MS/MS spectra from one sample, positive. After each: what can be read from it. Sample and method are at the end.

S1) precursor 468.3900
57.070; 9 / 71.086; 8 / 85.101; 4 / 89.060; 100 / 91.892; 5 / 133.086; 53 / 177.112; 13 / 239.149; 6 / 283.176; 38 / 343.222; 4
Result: Ion C24H54NO7+, likely [M+NH4]+ of C24H50O7; structure open. Likely class: Organooxygen compounds. Estimated probability 0.88. RT = 5.9 min.
Candidates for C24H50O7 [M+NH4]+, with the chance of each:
- Hexaethylene glycol monododecyl ether, CCCCCCCCCCCCOCCOCCOCCOCCOCCOCCO (15%)
- CCCCCCCCCCC(C)OCCOCCOCCOCCOCCOCCO (in silico) (5%)
- CCCCCCCC(CCCC)OCCOCCOCCOCCOCCOCCO (4%)
- none of these (76%)
Assigned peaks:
- m/z 283.176 C12H27O7+ (C12H27N lost)
- m/z 239.149 C10H23O6+
- m/z 85.101 C6H13+
- m/z 71.086 C5H11+
- m/z 57.070 C4H9+

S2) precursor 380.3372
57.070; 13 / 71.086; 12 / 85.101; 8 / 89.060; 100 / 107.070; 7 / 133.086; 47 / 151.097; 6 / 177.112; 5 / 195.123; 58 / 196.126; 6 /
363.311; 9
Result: Tentatively 3,6,9,12-Tetraoxatetracosan-1-ol, CCCCCCCCCCCCOCCOCCOCCOCCO or a related isomer (C20H42O5, [M+NH4]+). Likely class: Organooxygen compounds. Estimated probability 0.69. RT = 5.9 min.
Candidates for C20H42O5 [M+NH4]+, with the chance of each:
- 3,6,9,12-Tetraoxatetracosan-1-ol, CCCCCCCCCCCCOCCOCCOCCOCCO (69%)
- 2-[2-[2-(2-dodecan-2-yloxyethoxy)ethoxy]ethoxy]ethanol, CCCCCCCCCCC(C)OCCOCCOCCOCCO (9%)
- 2-[2-[2-(2-dodecan-3-yloxyethoxy)ethoxy]ethoxy]ethanol, CCCCCCCCCC(CC)OCCOCCOCCOCCO (6%)
- none of these (16%)
Assigned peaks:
- m/z 363.311 C20H43O5+ (NH3 lost)
- m/z 195.123 C8H19O5+ (C12H27N lost)
- m/z 151.097 C6H15O4+
- m/z 107.070 C4H11O3+
- m/z 85.101 C6H13+
- m/z 71.086 C5H11+
- m/z 57.070 C4H9+

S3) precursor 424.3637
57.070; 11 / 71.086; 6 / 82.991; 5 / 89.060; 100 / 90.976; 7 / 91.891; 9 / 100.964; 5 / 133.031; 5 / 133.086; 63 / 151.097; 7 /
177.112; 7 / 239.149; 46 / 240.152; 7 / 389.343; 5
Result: [M+NH4]+ of C22H46O6; probably Laureth-5, CCCCCCCCCCCCOCCOCCOCCOCCOCCO or a near isomer. Likely class: Organooxygen compounds. Estimated probability 0.76. RT = 5.9 min.
Candidates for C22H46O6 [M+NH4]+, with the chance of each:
- Laureth-5, CCCCCCCCCCCCOCCOCCOCCOCCOCCO (48%)
- CCCCCCCCCCC(C)OCCOCCOCCOCCOCCO (17%)
- CCCCCCCCCC(CC)OCCOCCOCCOCCOCCO (9%)
- CCCCCCCC(CCCC)OCCOCCOCCOCCOCCO (4%)
- none of these (22%)
Assigned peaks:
- m/z 239.149 C10H23O6+ (C12H27N lost)
- m/z 151.097 C6H15O4+
- m/z 71.086 C5H11+
- m/z 57.070 C4H9+

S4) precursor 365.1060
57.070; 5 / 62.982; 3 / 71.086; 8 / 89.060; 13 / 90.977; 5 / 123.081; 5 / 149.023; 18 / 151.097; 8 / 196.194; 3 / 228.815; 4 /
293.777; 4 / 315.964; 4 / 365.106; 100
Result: By mass alone: 151.097 C6H15O4+, 123.081 C8H11O+, 89.060 C4H9O2+, 71.086 C5H11+, 57.070 C4H9+. Often a marker: 89.060 (polyethylene glycol unit); isomers are possible. Formula candidates: C12H22NaO11+ 0.47; C18H21O6S+ 0.18; C15H23N2NaO3PS+ 0.08. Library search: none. RT = 5.9 min

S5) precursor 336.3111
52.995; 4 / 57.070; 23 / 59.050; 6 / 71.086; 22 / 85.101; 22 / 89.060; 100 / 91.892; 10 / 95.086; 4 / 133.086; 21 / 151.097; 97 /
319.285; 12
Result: Tentatively Triethylene Glycol Monododecyl Ether, CCCCCCCCCCCCOCCOCCOCCO or a related isomer (C18H38O4, [M+NH4]+). Likely class: Organooxygen compounds. Estimated probability 0.69. RT = 5.9 min.
Candidates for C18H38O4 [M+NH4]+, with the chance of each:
- Triethylene Glycol Monododecyl Ether, CCCCCCCCCCCCOCCOCCOCCO (69%)
- 2-[2-[2-(10-methylundecoxy)ethoxy]ethoxy]ethanol, CC(C)CCCCCCCCCOCCOCCOCCO (6%)
- 2-[2-[2-(3-methylundecoxy)ethoxy]ethoxy]ethanol, CCCCCCCCC(C)CCOCCOCCOCCO (5%)
- 2-[2-[2-(9-methylundecoxy)ethoxy]ethoxy]ethanol, CCC(C)CCCCCCCCOCCOCCOCCO (4%)
- 2-[2-[2-(5-methylundecoxy)ethoxy]ethoxy]ethanol, CCCCCCC(C)CCCCOCCOCCOCCO (3%)
- none of these (13%)
Assigned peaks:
- m/z 319.285 C18H39O4+ (NH3 lost)
- m/z 151.097 C6H15O4+ (C12H27N lost)
- m/z 95.086 C7H11+
- m/z 85.101 C6H13+
- m/z 71.086 C5H11+
- m/z 59.050 C3H7O+
- m/z 57.070 C4H9+

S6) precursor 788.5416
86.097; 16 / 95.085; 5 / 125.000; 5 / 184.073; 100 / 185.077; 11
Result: Probably PS 36:2, C42H78NO10P, as [M+H]+. Estimated probability 0.86. RT = 6.0 min.
Assigned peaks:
- m/z 184.073 C5H15NO4P+
- m/z 125.000 C2H6O4P+
- m/z 95.085 C7H11+
- m/z 86.097 C5H12N+

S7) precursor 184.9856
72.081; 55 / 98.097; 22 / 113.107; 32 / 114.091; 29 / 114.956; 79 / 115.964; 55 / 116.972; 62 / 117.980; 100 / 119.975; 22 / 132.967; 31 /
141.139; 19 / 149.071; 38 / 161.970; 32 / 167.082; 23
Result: Reads as inorganic or metal-containing ion. This scan alone may not settle the call. Estimated probability 0.78. RT = 6.0 min

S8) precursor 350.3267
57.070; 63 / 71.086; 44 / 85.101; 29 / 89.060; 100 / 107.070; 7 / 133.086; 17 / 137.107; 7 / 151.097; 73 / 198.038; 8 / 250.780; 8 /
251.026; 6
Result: Tentatively 2-[2-(2-tridecoxyethoxy)ethoxy]ethanol, CCCCCCCCCCCCCOCCOCCOCCO or a related isomer (C19H40O4, [M+NH4]+). Likely class: Organooxygen compounds. Estimated probability 0.57. RT = 6.0 min.
Candidates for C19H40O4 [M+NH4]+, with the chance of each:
- 2-[2-(2-tridecoxyethoxy)ethoxy]ethanol, CCCCCCCCCCCCCOCCOCCOCCO (57%)
- 2-[2-[2-(11-methyldodecoxy)ethoxy]ethoxy]ethanol, CC(C)CCCCCCCCCCOCCOCCOCCO (7%)
- none of these (36%)
Assigned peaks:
- m/z 151.097 C6H15O4+ (C13H29N lost)
- m/z 107.070 C4H11O3+
- m/z 85.101 C6H13+
- m/z 71.086 C5H11+
- m/z 57.070 C4H9+

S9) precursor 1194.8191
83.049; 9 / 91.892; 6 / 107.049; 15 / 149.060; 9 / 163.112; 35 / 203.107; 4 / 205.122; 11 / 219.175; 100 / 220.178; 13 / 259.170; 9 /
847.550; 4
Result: [M+NH4]+ of C73H108O12, probably Antioxidant 1010, CC(C)(C)c1cc(CCC(=O)OCC(COC(=O)CCc2cc(C(C)(C)C)c(O)c(C(C)(C)C)c2)(COC(=O)CCc2cc(C(C)(C)C)c(O)c(C(C)(C)C)c2)COC(=O)CCc2cc(C(C)(C)C)c(O)c(C(C)(C)C)c2)cc(C(C)(C)C)c1O. Estimated probability 0.71. RT = 6.0 min.
Candidates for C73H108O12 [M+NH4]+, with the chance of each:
- Antioxidant 1010, CC(C)(C)c1cc(CCC(=O)OCC(COC(=O)CCc2cc(C(C)(C)C)c(O)c(C(C)(C)C)c2)(COC(=O)CCc2cc(C(C)(C)C)c(O)c(C(C)(C)C)c2)COC(=O)CCc2cc(C(C)(C)C)c(O)c(C(C)(C)C)c2)cc(C(C)(C)C)c1O (71%)
- none of these (29%)
Assigned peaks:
- m/z 847.550 C55H75O7+
- m/z 259.170 C17H23O2+
- m/z 219.175 C15H23O+
- m/z 205.122 C13H17O2+
- m/z 203.107 C13H15O2+
- m/z 163.112 C11H15O+
- m/z 149.060 C9H9O2+
- m/z 107.049 C7H7O+ hydroxybenzyl
- m/z 83.049 C5H7O+

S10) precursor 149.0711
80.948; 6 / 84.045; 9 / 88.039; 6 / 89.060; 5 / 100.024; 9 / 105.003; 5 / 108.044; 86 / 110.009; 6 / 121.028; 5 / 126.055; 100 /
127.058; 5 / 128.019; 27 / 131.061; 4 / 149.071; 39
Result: Ion formula C8H9N2O+; adduct and structure open. RT = 6.2 min

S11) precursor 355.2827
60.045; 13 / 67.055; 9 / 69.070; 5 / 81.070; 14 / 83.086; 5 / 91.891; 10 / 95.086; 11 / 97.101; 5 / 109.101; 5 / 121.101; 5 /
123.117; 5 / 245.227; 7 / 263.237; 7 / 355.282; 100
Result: By mass alone: 123.117 C9H15+, 121.101 C9H13+, 109.101 C8H13+, 97.101 C7H13+, 95.086 C7H11+, 83.086 C6H11+, 81.070 C6H9+, 69.070 C5H9+, 67.055 C5H7+, 60.045 C2H6NO+. Formula: undetermined. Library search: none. RT = 6.2 min

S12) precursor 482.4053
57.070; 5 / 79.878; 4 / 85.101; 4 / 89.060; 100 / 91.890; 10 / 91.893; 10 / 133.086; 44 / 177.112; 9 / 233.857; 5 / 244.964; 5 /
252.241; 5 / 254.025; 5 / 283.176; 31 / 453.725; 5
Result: Ion C25H56NO7+, likely [M+NH4]+ of C25H52O7; structure open. Likely class: Organooxygen compounds. Estimated probability 0.90. RT = 6.2 min.
Candidates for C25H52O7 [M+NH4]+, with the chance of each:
- CCCCCCCCCCCCCOCCOCCOCCOCCOCCOCCO (28%)
- CCCCCCCCCCCC(C)OCCOCCOCCOCCOCCOCCO (in silico) (6%)
- none of these (66%)
Assigned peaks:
- m/z 283.176 C12H27O7+ (C13H29N lost)
- m/z 85.101 C6H13+
- m/z 57.070 C4H9+

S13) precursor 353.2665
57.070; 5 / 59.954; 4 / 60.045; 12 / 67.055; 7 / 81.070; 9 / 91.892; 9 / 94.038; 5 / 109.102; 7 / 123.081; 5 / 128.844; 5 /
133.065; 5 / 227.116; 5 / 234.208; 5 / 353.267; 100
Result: Ion formula C19H38NaO4+; adduct and structure open. Possibly formed in the source. RT = 6.3 min

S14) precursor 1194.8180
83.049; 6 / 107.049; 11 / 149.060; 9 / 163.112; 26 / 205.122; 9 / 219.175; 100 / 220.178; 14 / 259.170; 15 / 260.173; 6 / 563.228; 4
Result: [M+NH4]+ of C73H108O12, probably Antioxidant 1010, CC(C)(C)c1cc(CCC(=O)OCC(COC(=O)CCc2cc(C(C)(C)C)c(O)c(C(C)(C)C)c2)(COC(=O)CCc2cc(C(C)(C)C)c(O)c(C(C)(C)C)c2)COC(=O)CCc2cc(C(C)(C)C)c(O)c(C(C)(C)C)c2)cc(C(C)(C)C)c1O. Estimated probability 0.73. RT = 6.4 min.
Candidates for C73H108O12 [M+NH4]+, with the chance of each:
- Antioxidant 1010, CC(C)(C)c1cc(CCC(=O)OCC(COC(=O)CCc2cc(C(C)(C)C)c(O)c(C(C)(C)C)c2)(COC(=O)CCc2cc(C(C)(C)C)c(O)c(C(C)(C)C)c2)COC(=O)CCc2cc(C(C)(C)C)c(O)c(C(C)(C)C)c2)cc(C(C)(C)C)c1O (73%)
- none of these (27%)
Assigned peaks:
- m/z 259.170 C17H23O2+
- m/z 219.175 C15H23O+
- m/z 205.122 C13H17O2+
- m/z 163.112 C11H15O+
- m/z 149.060 C9H9O2+
- m/z 107.049 C7H7O+ hydroxybenzyl
- m/z 83.049 C5H7O+

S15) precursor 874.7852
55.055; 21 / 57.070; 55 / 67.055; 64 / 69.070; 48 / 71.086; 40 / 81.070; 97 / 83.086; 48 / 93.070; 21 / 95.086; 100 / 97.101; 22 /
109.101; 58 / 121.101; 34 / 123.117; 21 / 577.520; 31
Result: Best ion formula, uncertain: C55H104NO6+. RT = 6.4 min.
Assigned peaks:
- m/z 577.520 C37H69O4+
- m/z 123.117 C9H15+
- m/z 121.101 C9H13+
- m/z 109.101 C8H13+
- m/z 97.101 C7H13+
- m/z 95.086 C7H11+
- m/z 93.070 C7H9+
- m/z 83.086 C6H11+
- m/z 81.070 C6H9+
- m/z 71.086 C5H11+
- m/z 69.070 C5H9+
- m/z 67.055 C5H7+
- m/z 57.070 C4H9+
- m/z 55.055 C4H7+

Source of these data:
Source: Homo sapiens
Instrument: Q Exactive
Sample metadata: material: human milk
